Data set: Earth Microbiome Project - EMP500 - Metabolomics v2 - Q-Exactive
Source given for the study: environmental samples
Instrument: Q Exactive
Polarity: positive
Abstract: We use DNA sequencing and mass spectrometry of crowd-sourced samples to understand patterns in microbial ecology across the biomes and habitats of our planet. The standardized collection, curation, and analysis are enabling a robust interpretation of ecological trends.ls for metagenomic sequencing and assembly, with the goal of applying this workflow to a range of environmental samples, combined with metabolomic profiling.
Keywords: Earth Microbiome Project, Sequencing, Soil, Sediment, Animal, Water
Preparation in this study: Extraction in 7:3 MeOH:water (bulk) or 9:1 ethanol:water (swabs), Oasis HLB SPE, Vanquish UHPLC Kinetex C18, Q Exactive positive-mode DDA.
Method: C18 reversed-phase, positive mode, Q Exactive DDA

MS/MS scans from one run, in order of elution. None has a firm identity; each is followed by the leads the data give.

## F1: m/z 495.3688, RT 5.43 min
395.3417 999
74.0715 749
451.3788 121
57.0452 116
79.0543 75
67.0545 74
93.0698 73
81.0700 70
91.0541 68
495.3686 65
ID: Tentative formulas, best first: C30H47N4O2+ (92% of fragment height). Precursor loses CO2 to 451.3788. Fragments with one fitting formula: 93.0698 C7H9+, 91.0541 C7H7+, 81.0700 C6H9+, 79.0543 C6H7+, 74.0715 C2H8N3+, 67.0545 C5H7+.

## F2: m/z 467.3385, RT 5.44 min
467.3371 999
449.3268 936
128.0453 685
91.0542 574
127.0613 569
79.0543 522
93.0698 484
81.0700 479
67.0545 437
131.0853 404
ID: Tentative formulas, best first: C28H43N4O2+ (96% of fragment height). Top candidate: [M+H]+ of C28H42N4O2. Assuming C28H43N4O2+: fragment formulas: 449.3268 C28H41N4O+, 131.0853 C10H11+, 128.0453 C4H6N3O2+, 127.0613 C4H7N4O+, 93.0698 C7H9+, 91.0542 C7H7+, 81.0700 C6H9+, 79.0543 C6H7+, 67.0545 C5H7+. Precursor loses H2O to 449.3268.

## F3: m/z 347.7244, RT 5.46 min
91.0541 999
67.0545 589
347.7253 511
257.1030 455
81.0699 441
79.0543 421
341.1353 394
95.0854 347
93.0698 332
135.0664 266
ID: Fragments with one fitting formula: 135.0664 C6H7N4+, 95.0854 C7H11+, 93.0698 C7H9+, 91.0541 C7H7+, 81.0699 C6H9+, 79.0543 C6H7+, 67.0545 C5H7+. Often a marker: 91.0541 (benzyl or tropylium); isomers are possible.

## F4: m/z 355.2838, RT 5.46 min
81.0699 999 C6H9+
67.0545 766 C5H7+
95.0854 660 C7H11+
93.0698 447 C7H9+
69.0701 433 C5H9+
109.1010 407 C8H13+
71.0857 396 C5H11+
99.0803 368 C6H11O+
79.0543 344 C6H7+
121.1010 342
ID: Likely formula C21H38O4 ([M+H]+, ion C21H39O4+). (p = 0.92)

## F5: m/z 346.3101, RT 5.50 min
346.3100 999 C23H40NO+ (precursor)
91.0541 468 C7H7+
254.2475 266 C16H32NO+ loss of C7H8
58.0655 152 C3H8N+
264.2317 20 C17H30NO+ loss of C6H10
95.0854 17
81.0699 17
67.0544 15
328.2996 15
79.0543 14
ID: [M]+ of C23H40NO; a weak lead is CC(=O)CCCCCCCCCCCC[N+](C)(C)Cc1ccccc1 or something close to it. Class: Benzene and substituted derivatives. (p = 0.61).
Structure candidates for C23H40NO [M]+, most likely first: CC(=O)CCCCCCCCCCCC[N+](C)(C)Cc1ccccc1, p=61%; something else, p=39%

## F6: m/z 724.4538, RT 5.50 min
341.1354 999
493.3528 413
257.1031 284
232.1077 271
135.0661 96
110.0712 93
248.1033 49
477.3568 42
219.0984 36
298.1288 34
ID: Fragments with one fitting formula: 135.0661 C6H7N4+, 110.0712 C5H8N3+.

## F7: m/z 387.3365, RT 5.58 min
387.3364 999 C25H43N2O+ (precursor)
81.0699 195 C6H9+
93.0698 187 C7H9+
95.0854 183 C7H11+
67.0545 163 C5H7+
91.0541 156 C7H7+
131.0853 144 C10H11+
105.0697 143 C8H9+
79.0543 132 C6H7+
145.1009 115 C11H13+
ID: Tentative composition C25H43N2O+. Another ion of the same compound would help confirm this. (p = 0.64)

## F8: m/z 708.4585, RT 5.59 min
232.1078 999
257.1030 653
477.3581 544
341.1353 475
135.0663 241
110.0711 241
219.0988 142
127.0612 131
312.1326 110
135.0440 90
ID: Fragments with one fitting formula: 135.0663 C6H7N4+, 110.0711 C5H8N3+. Often a marker: 110.0711 (histidine immonium); isomers are possible.

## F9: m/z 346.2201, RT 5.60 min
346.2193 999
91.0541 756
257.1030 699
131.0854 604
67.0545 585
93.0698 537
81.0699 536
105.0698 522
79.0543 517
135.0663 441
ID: Fragments with one fitting formula: 135.0663 C6H7N4+, 131.0854 C10H11+, 105.0698 C8H9+, 93.0698 C7H9+, 91.0541 C7H7+, 81.0699 C6H9+, 79.0543 C6H7+, 67.0545 C5H7+. Often a marker: 91.0541 (benzyl or tropylium); isomers are possible.

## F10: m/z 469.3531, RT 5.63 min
469.3536 999 C27H49O6+ (precursor)
128.0453 987
81.0700 435 C6H9+
91.0542 422 C7H7+
93.0698 421 C7H9+
67.0545 407 C5H7+
95.0855 378 C7H11+
79.0543 370 C6H7+
131.0854 370 C10H11+
145.1009 291 C11H13+
ID: Tentative composition C27H49O6+. A better scan would help confirm this. (p = 0.54)

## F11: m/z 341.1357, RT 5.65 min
341.1353 999 C16H17N6O3+ (precursor)
257.1030 731 C13H13N4O2+ loss of C3H4N2O
135.0663 301 C6H7N4+
67.0545 76 C5H7+
81.0699 75 C6H9+
91.0541 69 C7H7+
79.0543 66 C6H7+
93.0698 52 C7H9+
95.0854 49 C7H11+
219.0988 47 C9H11N6O+
ID: Tentative composition C16H17N6O3+. (p = 0.74).
Structure candidates for C16H16N6O3 [M+H]+, most likely first: clathridimine, CN1C(=N)NC(=Nc2nc(Cc3ccc4c(c3)OCO4)cn2C)C1=O, p=12%; Cc1noc(CNc2ncc(Cc3ccc4c(c3)OCO4)c(N)n2)n1 (in silico), p=5%; something else, p=83%

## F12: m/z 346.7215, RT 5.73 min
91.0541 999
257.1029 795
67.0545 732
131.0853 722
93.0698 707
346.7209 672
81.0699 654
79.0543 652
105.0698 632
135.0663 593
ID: Fragments with one fitting formula: 135.0663 C6H7N4+, 131.0853 C10H11+, 105.0698 C8H9+, 93.0698 C7H9+, 91.0541 C7H7+, 81.0699 C6H9+, 79.0543 C6H7+, 67.0545 C5H7+. Often a marker: 91.0541 (benzyl or tropylium); isomers are possible.

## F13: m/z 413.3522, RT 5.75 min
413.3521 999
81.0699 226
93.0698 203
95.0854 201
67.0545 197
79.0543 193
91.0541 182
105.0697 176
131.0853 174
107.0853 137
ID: Tentative formulas, best first: C27H45N2O+ (100% of fragment height). Top candidate: [M+H]+ of C27H44N2O. Assuming C27H45N2O+: peaks explained: 131.0853 C10H11+, 107.0853 C8H11+, 105.0697 C8H9+, 95.0854 C7H11+, 93.0698 C7H9+, 91.0541 C7H7+, 81.0699 C6H9+, 79.0543 C6H7+, 67.0545 C5H7+.

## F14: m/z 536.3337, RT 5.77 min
104.1068 999 C5H14NO+
183.0050 519 C4H8O6P+
98.9841 466 H4O4P+
354.7334 431
155.0104 419 C3H8O5P+
81.0700 416 C6H9+
95.0854 395 C7H11+
303.2679 347 C21H35O+
194.1534 345 C12H20NO+
93.0699 296 C7H9+
ID: Likely formula C26H50NO8P ([M+H]+, ion C26H51NO8P+). A better scan would help confirm this. (p = 0.72)

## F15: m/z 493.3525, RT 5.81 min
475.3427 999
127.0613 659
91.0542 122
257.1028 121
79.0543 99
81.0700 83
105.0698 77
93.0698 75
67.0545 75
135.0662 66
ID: Tentative formulas, best first: C30H45N4O2+ (100% of fragment height). Top candidate: [M+H]+ of C30H44N4O2. Assuming C30H45N4O2+: peaks explained: 475.3427 C30H43N4O+, 257.1028 C13H13N4O2+, 135.0662 C6H7N4+, 127.0613 C4H7N4O+, 105.0698 C8H9+, 93.0698 C7H9+, 91.0542 C7H7+, 81.0700 C6H9+, 79.0543 C6H7+, 67.0545 C5H7+. Precursor loses H2O to 475.3427.

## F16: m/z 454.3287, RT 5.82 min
104.1068 999 C5H14NO+
454.3284 132 C22H49NO6P+ (precursor)
184.0731 130 C5H15NO4P+
86.0964 106 C5H12N+
124.9996 52 C2H6O4P+
60.0812 35
ID: Likely the lipid LPC O-14:0 (C22H48NO6P, [M+H]+). (p = 0.81)

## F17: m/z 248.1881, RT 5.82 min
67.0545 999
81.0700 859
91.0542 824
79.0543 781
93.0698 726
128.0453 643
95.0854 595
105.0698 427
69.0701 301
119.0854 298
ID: Fragments with one fitting formula: 69.0701 C5H9+.

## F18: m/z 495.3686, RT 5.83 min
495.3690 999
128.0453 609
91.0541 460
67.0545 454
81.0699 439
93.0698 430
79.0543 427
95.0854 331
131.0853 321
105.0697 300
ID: Tentative formulas, best first: C30H47N4O2+ (97% of fragment height). Fragments with one fitting formula: 131.0853 C10H11+, 105.0697 C8H9+, 95.0854 C7H11+, 93.0698 C7H9+, 91.0541 C7H7+, 81.0699 C6H9+, 79.0543 C6H7+, 67.0545 C5H7+. Often a marker: 91.0541 (benzyl or tropylium); isomers are possible.

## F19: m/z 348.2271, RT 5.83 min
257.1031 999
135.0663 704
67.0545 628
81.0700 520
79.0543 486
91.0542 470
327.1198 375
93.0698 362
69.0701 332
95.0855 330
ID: Fragments with one fitting formula: 135.0663 C6H7N4+, 95.0855 C7H11+, 93.0698 C7H9+, 91.0542 C7H7+, 81.0700 C6H9+, 79.0543 C6H7+, 69.0701 C5H9+, 67.0545 C5H7+. Often a marker: 91.0542 (benzyl or tropylium); isomers are possible.

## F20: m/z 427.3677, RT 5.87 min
427.3677 999 C28H47N2O+ (precursor)
81.0699 253 C6H9+
93.0698 235 C7H9+
95.0854 233 C7H11+
91.0541 212 C7H7+
67.0545 211 C5H7+
131.0853 211 C10H11+
79.0543 196 C6H7+
105.0697 187 C8H9+
145.1009 149 C11H13+
ID: Tentative composition C28H47N2O+. Another ion of the same compound would help confirm this. (p = 0.55)

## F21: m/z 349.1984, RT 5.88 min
341.1353 999
257.1030 935
349.1979 755 C18H30NaO5+ (precursor)
67.0545 677 C5H7+
81.0699 582 C6H9+
135.0663 497
79.0543 449 C6H7+
95.0854 447 C7H11+
69.0701 431 C5H9+
55.0547 423 C4H7+
ID: Tentative composition C18H30NaO5+. The call may need more than this one scan. (p = 0.64)

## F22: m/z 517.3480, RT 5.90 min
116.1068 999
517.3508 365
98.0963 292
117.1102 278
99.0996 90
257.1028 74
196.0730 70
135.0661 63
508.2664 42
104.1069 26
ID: Tentative formulas, best first: C26H49N2O8+ (55% of fragment height). Fragments with one fitting formula: 135.0661 C6H7N4+, 116.1068 C6H14NO+, 98.0963 C6H12N+.

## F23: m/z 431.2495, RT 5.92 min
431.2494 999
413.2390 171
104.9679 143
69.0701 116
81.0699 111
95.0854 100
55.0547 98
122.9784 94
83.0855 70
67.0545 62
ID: Precursor loses H2O to 413.2390. Fragments with one fitting formula: 95.0854 C7H11+, 83.0855 C6H11+, 81.0699 C6H9+, 69.0701 C5H9+, 67.0545 C5H7+.

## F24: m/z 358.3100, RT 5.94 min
358.3088 999 C24H40NO+ (precursor)
67.0545 235 C5H7+
81.0699 226 C6H9+
91.0541 203 C7H7+
93.0698 202 C7H9+
95.0854 201 C7H11+
79.0543 196 C6H7+
105.0698 134 C8H9+
131.0854 120 C10H11+
119.0854 100 C9H11+
ID: Tentative composition C24H40NO+. (p = 0.82)

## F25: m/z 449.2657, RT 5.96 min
155.0102 999 C3H8O5P+
136.9996 985 C3H6O4P+
313.2732 708 C19H37O3+
449.2660 581 C22H42O7P+ (precursor)
95.0854 534 C7H11+
98.9840 372 H4O4P+
109.1010 320 C8H13+
81.0699 320 C6H9+
83.0855 303 C6H11+
69.0701 267 C5H9+
ID: Tentative composition C22H42O7P+. Another ion of the same compound would help confirm this. (p = 0.75)

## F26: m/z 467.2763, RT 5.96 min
313.2733 999 C19H37O3+
155.0101 392 C3H8O5P+
95.0854 303 C7H11+
81.0699 191 C6H9+
83.0855 183 C6H11+
109.1010 181 C8H13+
69.0701 151 C5H9+
98.9840 115 H4O4P+
449.2659 92 C22H42O7P+ loss of H2O
67.0545 85 C5H7+
ID: Tentative composition C22H44O8P+. (p = 0.68)

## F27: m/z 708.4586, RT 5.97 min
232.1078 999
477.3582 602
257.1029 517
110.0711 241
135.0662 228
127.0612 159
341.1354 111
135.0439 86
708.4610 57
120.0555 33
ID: Fragments with one fitting formula: 135.0662 C6H7N4+, 110.0711 C5H8N3+. Often a marker: 110.0711 (histidine immonium); isomers are possible.

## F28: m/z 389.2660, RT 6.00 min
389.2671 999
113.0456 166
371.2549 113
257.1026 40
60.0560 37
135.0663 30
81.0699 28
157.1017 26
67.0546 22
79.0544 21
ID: Tentative composition C22H38NaO4+. Another ion of the same compound would help confirm this.

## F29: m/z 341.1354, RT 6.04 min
341.1353 999 C16H17N6O3+ (precursor)
257.1030 749 C13H13N4O2+ loss of C3H4N2O
135.0663 301 C6H7N4+
219.0987 44 C9H11N6O+
67.0545 36 C5H7+
91.0541 32 C7H7+
81.0699 32 C6H9+
79.0543 31 C6H7+
93.0697 23
105.0698 20
ID: Likely formula C16H16N6O3 ([M+H]+, ion C16H17N6O3+). (p = 0.72).
Structure candidates for C16H16N6O3 [M+H]+, most likely first: clathridimine, CN1C(=N)NC(=Nc2nc(Cc3ccc4c(c3)OCO4)cn2C)C1=O, p=13%; Cc1noc(CNc2ncc(Cc3ccc4c(c3)OCO4)c(N)n2)n1 (in silico), p=5%; something else, p=82%

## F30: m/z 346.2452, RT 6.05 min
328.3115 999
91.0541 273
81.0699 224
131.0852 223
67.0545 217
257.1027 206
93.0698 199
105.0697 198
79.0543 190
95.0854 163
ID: Tentative composition C22H33O3+. What was isolated is the M+1 isotope of that ion. (p = 0.64)
